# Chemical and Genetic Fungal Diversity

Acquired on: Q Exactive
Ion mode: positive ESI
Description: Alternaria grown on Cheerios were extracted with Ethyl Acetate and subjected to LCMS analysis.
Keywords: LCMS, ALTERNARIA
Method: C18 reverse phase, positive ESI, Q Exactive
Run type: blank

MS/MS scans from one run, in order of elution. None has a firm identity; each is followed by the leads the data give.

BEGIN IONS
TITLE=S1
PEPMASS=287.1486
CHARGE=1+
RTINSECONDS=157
113.0594 100 C6H9O2+
165.0543 14
69.0334 10 C4H5O+
269.0806 5
232.1092 4
114.0629 3
END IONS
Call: Tentatively C=C(C)C(=O)OCCOCCOCCOC(=O)C(=C)C (C14H22O6, [M+H]+). (p = 0.69).
Possible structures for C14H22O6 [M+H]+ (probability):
  0.69 C=C(C)C(=O)OCCOCCOCCOC(=O)C(=C)C
  0.31 other

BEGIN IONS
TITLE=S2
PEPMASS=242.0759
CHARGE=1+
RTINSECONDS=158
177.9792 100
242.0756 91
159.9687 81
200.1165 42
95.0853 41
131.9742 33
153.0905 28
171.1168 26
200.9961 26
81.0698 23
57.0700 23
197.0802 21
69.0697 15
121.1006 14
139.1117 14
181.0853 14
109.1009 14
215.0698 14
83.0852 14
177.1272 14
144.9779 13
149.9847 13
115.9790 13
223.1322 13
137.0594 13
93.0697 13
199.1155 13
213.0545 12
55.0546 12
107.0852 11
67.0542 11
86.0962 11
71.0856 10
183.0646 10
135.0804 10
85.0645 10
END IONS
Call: Ion formula probably C9H12N3O5+. Possibly formed in the source.

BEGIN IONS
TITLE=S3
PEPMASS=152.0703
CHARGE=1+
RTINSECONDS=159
110.0598 100 C6H8NO+
111.0438 17 C6H7O2+
152.0697 16 C8H10NO2+ (precursor)
135.0437 14 C8H7O2+
107.0853 13
125.0594 12 C7H9O2+
79.0541 12 C6H7+
111.0800 10
107.0489 10 C7H7O+
135.0801 9
93.0697 8 C7H9+
67.0542 7 C5H7+
111.9680 7
83.0489 7 C5H7O+
125.0958 6
81.0697 6 C6H9+
105.0697 5
123.0802 5
97.0646 5 C6H9O+
129.9788 4
95.0853 4
55.0180 4 C3H3O+
111.0631 4
95.0489 4 C6H7O+
109.0645 4
70.9416 4
91.0540 3
115.0388 3
125.0230 3
109.0282 3
97.0281 3
88.0039 3
109.1010 3
88.0228 3
134.0599 3
128.0188 2
END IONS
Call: C8H10NO2+; most likely C8H9NO2 as [M+H]+. No structure assigned. (p = 0.88).
Possible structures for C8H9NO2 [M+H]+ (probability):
  0.26 Acetaminophen, CC(=O)Nc1ccc(O)cc1
  0.04 3-Acetamidophenol, CC(=O)Nc1cccc(O)c1
  0.70 other

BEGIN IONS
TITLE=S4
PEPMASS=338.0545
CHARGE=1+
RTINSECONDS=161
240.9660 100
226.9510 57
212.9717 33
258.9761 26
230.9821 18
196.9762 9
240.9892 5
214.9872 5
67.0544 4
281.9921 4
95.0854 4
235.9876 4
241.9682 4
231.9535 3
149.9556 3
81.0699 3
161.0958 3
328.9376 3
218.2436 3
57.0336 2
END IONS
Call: Reads as inorganic or metal-containing ion. (p = 0.80)

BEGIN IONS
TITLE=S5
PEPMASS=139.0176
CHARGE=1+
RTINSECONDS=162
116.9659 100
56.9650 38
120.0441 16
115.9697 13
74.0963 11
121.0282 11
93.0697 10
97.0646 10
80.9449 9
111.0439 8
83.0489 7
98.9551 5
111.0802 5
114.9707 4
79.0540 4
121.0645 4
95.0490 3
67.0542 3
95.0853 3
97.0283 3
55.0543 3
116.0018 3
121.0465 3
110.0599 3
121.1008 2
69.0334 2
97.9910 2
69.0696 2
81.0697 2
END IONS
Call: No confident match or formula.

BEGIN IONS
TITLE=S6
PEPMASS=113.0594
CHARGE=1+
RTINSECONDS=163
113.0594 100 C6H9O2+ (precursor)
69.0334 69 C4H5O+
96.0805 12
67.0542 7 C5H7+
70.0287 6
79.0540 6
95.0490 5 C6H7O+
68.0494 4
69.0698 4 C5H9+
71.0491 4 C4H7O+
72.9370 3
96.0076 3
70.0650 2
53.0024 2
90.9475 2
70.0367 2
85.0645 2
97.0647 1
END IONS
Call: Tentatively (Hydroxyethyl)methacrylate, C=C(C)C(=O)OCCO (C6H10O3, [M+H-H2O]+). (p = 0.66).
Possible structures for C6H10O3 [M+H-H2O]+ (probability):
  0.66 (Hydroxyethyl)methacrylate, C=C(C)C(=O)OCCO
  0.34 other

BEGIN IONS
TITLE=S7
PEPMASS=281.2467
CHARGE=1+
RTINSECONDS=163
258.0913 100
97.1010 83 C7H13+
69.0698 77 C5H9+
83.0853 75 C6H11+
95.0851 64 C7H11+
81.0697 55 C6H9+
245.2258 50 C18H29+
109.1009 48 C8H13+
245.0809 40
263.2358 38 C18H31O+
111.1166 37 C8H15+
67.0542 34 C5H7+
55.0544 33 C4H7+
147.1160 33 C11H15+
57.0700 31 C4H9+
133.1006 30 C10H13+
119.0853 27 C9H11+
161.1314 27
71.0854 26 C5H11+
135.1166 25 C10H15+
219.0644 23
175.1473 22
107.0853 22 C8H11+
93.0697 22 C7H9+
226.9500 18
149.1320 18 C11H17+
123.1166 17 C9H15+
151.1112 17 C10H15O+
137.0957 17 C9H13O+
121.1007 16 C9H13+
221.0432 15
183.0650 15
191.0698 15
165.1274 15 C11H17O+
111.0803 14 C7H11O+
137.1322 14 C10H17+
END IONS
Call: Composition C18H33O2+; not identified further. (p = 1.00)

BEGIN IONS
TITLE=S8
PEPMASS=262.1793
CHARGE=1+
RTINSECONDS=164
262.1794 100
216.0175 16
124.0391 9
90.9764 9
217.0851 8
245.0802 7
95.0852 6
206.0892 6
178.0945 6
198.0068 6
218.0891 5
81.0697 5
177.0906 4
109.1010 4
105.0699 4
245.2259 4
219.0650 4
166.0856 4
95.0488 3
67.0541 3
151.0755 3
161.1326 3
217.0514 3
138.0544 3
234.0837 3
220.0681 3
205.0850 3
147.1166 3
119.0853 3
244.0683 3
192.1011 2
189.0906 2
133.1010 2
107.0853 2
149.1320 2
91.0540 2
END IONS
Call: Composition C16H24NO2+; not identified further. A better scan would help confirm this.

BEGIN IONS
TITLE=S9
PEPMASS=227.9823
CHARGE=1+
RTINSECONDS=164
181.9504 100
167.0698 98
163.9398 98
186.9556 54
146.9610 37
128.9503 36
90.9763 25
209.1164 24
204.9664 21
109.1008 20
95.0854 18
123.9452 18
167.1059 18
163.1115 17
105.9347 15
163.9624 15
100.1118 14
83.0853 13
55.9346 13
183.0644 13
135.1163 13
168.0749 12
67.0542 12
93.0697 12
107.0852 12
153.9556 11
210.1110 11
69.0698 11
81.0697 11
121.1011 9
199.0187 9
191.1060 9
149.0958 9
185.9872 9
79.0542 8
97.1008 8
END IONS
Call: Reads as iron adduct ion (FeC6H8N2O4+). (p = 0.87)

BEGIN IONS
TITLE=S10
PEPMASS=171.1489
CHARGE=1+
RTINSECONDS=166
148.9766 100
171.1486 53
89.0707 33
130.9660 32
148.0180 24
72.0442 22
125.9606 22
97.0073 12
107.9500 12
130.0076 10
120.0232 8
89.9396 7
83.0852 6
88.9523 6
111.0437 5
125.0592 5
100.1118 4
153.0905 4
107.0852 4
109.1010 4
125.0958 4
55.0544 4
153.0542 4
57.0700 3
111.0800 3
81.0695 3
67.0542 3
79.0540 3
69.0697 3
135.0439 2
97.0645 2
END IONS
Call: Ion formula probably C9H19N2O+. Some main peaks are unassigned, so the spectrum may be mixed.

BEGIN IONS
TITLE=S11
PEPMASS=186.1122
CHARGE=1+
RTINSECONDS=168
57.0700 100 C4H9+
102.0911 96 C5H12NO+
81.0697 89 C6H9+
102.0547 88 C4H8NO2+
121.1009 82
85.0282 57 C4H5O2+
167.1062 45
123.1164 28
93.0696 22 C7H9+
67.0542 22 C5H7+
149.0956 18
79.0540 16 C6H7+
122.1042 16
123.0801 13 C8H11O+
125.0593 12 C7H9O2+
95.0853 12 C7H11+
85.0645 12 C5H9O+
140.0791 11
82.0730 11
168.1098 10
139.1114 7
126.0627 7
70.0651 7 C4H8N+
97.0645 6 C6H9O+
168.0746 6
88.0212 6
131.0851 6
84.9595 6
139.0751 6 C8H11O2+
69.0698 5 C5H9+
107.0852 5 C8H11+
124.1199 4
140.0681 4
111.0439 4 C6H7O2+
57.0337 4
103.0942 3
END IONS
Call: C9H16NO3+; most likely C9H15NO3 as [M+H]+. No structure assigned. (p = 0.82).
Possible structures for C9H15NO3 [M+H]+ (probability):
  0.07 CC(=O)CC(=O)NC(=O)CC(C)C (in silico)
  0.06 2-methyl-N-(3-oxobutanoyl)butanamide, CCC(C)C(=O)NC(=O)CC(C)=O
  0.04 N-(3-oxobutanoyl)pentanamide, CCCCC(=O)NC(=O)CC(C)=O
  0.83 other

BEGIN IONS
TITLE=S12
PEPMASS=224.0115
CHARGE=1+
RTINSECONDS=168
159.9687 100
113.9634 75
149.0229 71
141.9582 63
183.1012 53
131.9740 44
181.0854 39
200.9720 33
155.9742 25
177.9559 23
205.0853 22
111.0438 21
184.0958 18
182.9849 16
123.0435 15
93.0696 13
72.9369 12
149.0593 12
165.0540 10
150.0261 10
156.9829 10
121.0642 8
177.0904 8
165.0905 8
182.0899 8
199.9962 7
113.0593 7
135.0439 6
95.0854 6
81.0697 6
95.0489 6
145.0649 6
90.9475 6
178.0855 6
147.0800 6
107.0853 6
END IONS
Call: Reads as iron adduct ion (FeC7H10N3O2+). (p = 0.88)

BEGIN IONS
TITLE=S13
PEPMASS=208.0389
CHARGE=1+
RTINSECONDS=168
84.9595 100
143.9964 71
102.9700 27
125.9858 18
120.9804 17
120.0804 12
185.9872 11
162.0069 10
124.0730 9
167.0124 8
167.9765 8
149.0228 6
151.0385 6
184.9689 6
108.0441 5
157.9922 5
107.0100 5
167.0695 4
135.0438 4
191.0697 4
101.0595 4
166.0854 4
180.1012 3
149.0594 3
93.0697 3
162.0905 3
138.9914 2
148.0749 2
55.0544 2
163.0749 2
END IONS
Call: Reads as calcium adduct ion (CaC7H10N3O2+). (p = 0.63)

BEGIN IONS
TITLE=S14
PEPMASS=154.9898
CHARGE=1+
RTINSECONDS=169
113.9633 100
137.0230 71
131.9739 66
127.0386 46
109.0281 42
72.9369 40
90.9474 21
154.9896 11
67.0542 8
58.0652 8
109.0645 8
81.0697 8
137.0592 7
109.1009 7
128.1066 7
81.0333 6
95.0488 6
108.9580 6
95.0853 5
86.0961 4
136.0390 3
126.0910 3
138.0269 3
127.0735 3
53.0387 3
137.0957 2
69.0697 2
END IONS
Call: Reads as iron adduct ion (FeC4H7N2O+). (p = 0.93)

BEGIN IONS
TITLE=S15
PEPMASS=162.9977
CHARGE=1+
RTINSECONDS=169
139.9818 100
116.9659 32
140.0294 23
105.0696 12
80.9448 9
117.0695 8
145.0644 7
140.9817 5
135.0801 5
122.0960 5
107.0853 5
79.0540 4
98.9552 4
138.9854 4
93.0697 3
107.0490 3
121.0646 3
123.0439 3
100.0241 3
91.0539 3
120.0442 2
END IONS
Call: Reads as inorganic or metal-containing ion. A better scan would help confirm this. (p = 0.78)

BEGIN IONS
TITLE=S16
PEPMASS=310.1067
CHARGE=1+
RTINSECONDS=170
310.1061 100 C18H16NO4+ (precursor)
238.0856 50 C15H12NO2+
282.0753 33 C16H12NO4+
286.0853 4
230.9812 4
239.0890 4
212.9708 3
283.0795 3
226.9506 3
210.0543 3 C13H8NO2+
293.2104 2
265.1060 2
207.0641 1
210.0904 1
95.0853 1
99.0798 1
END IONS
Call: C18H16NO4+; most likely C18H15NO4 as [M+H]+. No structure assigned. A better scan would help confirm this. (p = 0.88).
Possible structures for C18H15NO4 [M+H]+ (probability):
  0.35 ethyl 4-(1,3-dioxo-4H-isoquinolin-2-yl)benzoate, CCOC(=O)c1ccc(N2C(=O)Cc3ccccc3C2=O)cc1
  0.04 ethyl 2-(4-hydroxyphenyl)-4-oxoquinoline-1-carboxylate, CCOC(=O)n1c(-c2ccc(O)cc2)cc(=O)c2ccccc21
  0.61 other
